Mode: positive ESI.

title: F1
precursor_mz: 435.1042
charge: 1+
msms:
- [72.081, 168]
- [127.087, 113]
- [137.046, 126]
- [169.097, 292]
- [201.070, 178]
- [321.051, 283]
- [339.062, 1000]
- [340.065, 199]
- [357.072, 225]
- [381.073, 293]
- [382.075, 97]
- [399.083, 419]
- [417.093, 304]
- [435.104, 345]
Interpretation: Precursor loses H2O to 417.093, 2 H2O to 399.083, 3 H2O to 381.073. Fragments with one fitting formula: 169.097 C8H13N2O2+, 137.046 C5H5N4O+, 127.087 C6H11N2O+, 72.081 C4H10N+. tR 0.4 min.

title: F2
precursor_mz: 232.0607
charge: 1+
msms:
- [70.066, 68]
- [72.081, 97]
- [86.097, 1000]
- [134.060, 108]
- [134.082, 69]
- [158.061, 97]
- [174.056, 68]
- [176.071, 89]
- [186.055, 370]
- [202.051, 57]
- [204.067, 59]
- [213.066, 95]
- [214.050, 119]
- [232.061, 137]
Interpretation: Precursor loses H2O to 214.050, CH2O2 to 186.055. Fragments with one fitting formula: 134.082 C5H12NO3+. tR 0.5 min.

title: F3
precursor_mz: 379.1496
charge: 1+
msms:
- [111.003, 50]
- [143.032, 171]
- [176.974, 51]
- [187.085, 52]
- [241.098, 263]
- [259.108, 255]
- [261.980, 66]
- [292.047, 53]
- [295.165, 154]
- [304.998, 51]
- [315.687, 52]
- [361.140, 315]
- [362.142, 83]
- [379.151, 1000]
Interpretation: Precursor loses H2O to 361.140. tR 0.5 min.

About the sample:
Species: Homo sapiens
MS platform: Q Exactive
Preparation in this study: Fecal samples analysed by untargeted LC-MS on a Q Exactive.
Material: feces
Clinical group: inflammatory bowel disease
Study: IBD Stool Samples Metabolomics
